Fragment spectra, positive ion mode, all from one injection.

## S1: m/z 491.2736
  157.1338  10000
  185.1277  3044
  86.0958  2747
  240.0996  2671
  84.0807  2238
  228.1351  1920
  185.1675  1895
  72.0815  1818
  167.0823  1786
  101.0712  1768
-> Fragments with one fitting formula: 101.0712 C4H9N2O+, 86.0958 C5H12N+, 84.0807 C5H10N+, 72.0815 C4H10N+. Commonly read as 86.0958 (leucine or isoleucine immonium), 84.0807 (lysine or pipecolate immonium), though other structures fit. It comes off at 3.7 min.

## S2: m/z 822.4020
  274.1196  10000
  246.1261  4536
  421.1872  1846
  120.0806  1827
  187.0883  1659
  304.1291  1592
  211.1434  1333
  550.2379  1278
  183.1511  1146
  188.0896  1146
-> Fragments with one fitting formula: 120.0806 C8H10N+. Commonly read as 120.0806 (phenylalanine immonium), though other structures fit. It comes off at 4.6 min.

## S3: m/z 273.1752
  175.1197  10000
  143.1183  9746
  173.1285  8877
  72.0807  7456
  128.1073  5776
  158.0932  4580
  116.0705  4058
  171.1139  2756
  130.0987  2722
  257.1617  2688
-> Fragments with one fitting formula: 72.0807 C4H10N+. It comes off at 0.8 min.

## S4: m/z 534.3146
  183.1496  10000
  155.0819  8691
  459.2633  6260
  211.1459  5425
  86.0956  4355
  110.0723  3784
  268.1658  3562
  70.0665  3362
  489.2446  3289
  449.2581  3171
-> No confident match or formula. It comes off at 3.8 min.

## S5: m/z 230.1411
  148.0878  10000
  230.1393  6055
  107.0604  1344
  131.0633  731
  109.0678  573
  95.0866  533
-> Ion formula probably C12H16N5+. It comes off at 11.3 min.
Peak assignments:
- m/z 95.0866 C7H11+
- m/z 107.0604 C6H7N2+
- m/z 148.0878 C8H10N3+
- m/z 230.1393 precursor

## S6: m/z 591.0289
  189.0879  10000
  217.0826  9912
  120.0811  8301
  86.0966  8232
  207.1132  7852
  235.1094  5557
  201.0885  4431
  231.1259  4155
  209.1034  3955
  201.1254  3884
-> Fragments with one fitting formula: 120.0811 C8H10N+, 86.0966 C5H12N+. Commonly read as 120.0811 (phenylalanine immonium), 86.0966 (leucine or isoleucine immonium), though other structures fit. It comes off at 4.3 min.

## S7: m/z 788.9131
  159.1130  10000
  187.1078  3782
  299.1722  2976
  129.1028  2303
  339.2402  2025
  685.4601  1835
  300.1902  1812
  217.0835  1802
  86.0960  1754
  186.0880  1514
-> Fragments with one fitting formula: 129.1028 C6H13N2O+, 86.0960 C5H12N+. Commonly read as 86.0960 (leucine or isoleucine immonium), though other structures fit. It comes off at 4.7 min.

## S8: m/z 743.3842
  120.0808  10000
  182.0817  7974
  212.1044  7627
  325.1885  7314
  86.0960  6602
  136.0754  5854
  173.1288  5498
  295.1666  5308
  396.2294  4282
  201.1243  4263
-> Fragments with one fitting formula: 120.0808 C8H10N+, 86.0960 C5H12N+. Commonly read as 120.0808 (phenylalanine immonium), 86.0960 (leucine or isoleucine immonium), though other structures fit. It comes off at 5.2 min.

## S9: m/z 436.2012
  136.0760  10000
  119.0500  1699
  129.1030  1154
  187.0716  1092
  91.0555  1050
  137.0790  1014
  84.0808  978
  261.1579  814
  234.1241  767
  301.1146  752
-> Fragments with one fitting formula: 129.1030 C6H13N2O+, 84.0808 C5H10N+. It comes off at 3.0 min.

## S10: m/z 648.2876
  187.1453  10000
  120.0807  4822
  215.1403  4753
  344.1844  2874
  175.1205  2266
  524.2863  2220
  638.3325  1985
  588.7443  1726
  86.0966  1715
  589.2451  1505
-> Fragments with one fitting formula: 120.0807 C8H10N+, 86.0966 C5H12N+. Commonly read as 120.0807 (phenylalanine immonium), 86.0966 (leucine or isoleucine immonium), though other structures fit. It comes off at 4.4 min.

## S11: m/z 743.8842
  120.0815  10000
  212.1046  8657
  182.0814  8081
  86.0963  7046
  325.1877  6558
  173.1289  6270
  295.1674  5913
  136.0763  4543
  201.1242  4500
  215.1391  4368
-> Fragments with one fitting formula: 136.0763 C8H10NO+, 120.0815 C8H10N+, 86.0963 C5H12N+. Commonly read as 136.0763 (tyrosine immonium), 120.0815 (phenylalanine immonium), 86.0963 (leucine or isoleucine immonium), though other structures fit. It comes off at 5.2 min.

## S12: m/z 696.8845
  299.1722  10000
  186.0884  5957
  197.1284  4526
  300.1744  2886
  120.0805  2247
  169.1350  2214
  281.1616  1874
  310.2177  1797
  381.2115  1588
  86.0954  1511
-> Fragments with one fitting formula: 120.0805 C8H10N+. Commonly read as 120.0805 (phenylalanine immonium), though other structures fit. It comes off at 4.6 min.

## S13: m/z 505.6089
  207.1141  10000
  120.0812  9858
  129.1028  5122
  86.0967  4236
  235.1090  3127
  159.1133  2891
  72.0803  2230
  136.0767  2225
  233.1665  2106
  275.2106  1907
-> Fragments with one fitting formula: 136.0767 C8H10NO+, 129.1028 C6H13N2O+, 120.0812 C8H10N+, 86.0967 C5H12N+, 72.0803 C4H10N+. Commonly read as 136.0767 (tyrosine immonium), 120.0812 (phenylalanine immonium), 86.0967 (leucine or isoleucine immonium), though other structures fit. It comes off at 4.5 min.

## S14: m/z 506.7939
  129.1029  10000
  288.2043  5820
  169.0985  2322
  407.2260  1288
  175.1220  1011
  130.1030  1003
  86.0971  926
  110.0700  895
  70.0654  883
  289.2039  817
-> Fragments with one fitting formula: 129.1029 C6H13N2O+, 86.0971 C5H12N+, 70.0654 C4H8N+. It comes off at 3.4 min.

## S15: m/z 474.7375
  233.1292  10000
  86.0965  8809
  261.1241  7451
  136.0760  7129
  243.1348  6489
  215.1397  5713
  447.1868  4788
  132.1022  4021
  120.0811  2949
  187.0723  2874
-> Fragments with one fitting formula: 120.0811 C8H10N+, 86.0965 C5H12N+. Commonly read as 120.0811 (phenylalanine immonium), 86.0965 (leucine or isoleucine immonium), though other structures fit. It comes off at 3.9 min.

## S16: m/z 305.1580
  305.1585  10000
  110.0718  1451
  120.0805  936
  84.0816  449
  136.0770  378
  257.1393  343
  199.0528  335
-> Fragments with one fitting formula: 120.0805 C8H10N+, 84.0816 C5H10N+. Commonly read as 120.0805 (phenylalanine immonium), 84.0816 (lysine or pipecolate immonium), though other structures fit. It comes off at 3.0 min.

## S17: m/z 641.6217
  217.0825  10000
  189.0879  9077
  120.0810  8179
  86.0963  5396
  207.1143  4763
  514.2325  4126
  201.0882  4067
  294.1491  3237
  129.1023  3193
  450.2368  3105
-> Fragments with one fitting formula: 120.0810 C8H10N+, 86.0963 C5H12N+. Commonly read as 120.0810 (phenylalanine immonium), 86.0963 (leucine or isoleucine immonium), though other structures fit. It comes off at 4.5 min.

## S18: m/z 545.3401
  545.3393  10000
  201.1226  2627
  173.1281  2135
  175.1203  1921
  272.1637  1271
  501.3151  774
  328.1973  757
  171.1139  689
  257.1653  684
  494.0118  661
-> Ion C23H45N8O7+, likely [M+H]+ of C23H44N8O7; structure open. Class: Carboxylic acids and derivatives. It comes off at 0.8 min.
Peak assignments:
- m/z 171.1139 C8H15N2O2+
- m/z 173.1281 C8H17N2O2+
- m/z 257.1653 C16H21N2O+
- m/z 501.3151 C21H41N8O6+
- m/z 545.3393 precursor

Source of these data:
Organism: Homo sapiens
Instrument: maXis
Study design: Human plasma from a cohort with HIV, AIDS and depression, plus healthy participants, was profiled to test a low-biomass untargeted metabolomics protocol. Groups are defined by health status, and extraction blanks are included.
Clinical group: depression
Material: blood plasma
Extract: ethanol-water (9:1)
Method: C18 reverse phase, positive ESI, Bruker maXis Impact HD
Dataset: U19 - HNRC Plasma HIV and Depression - Updated Project - ReDU
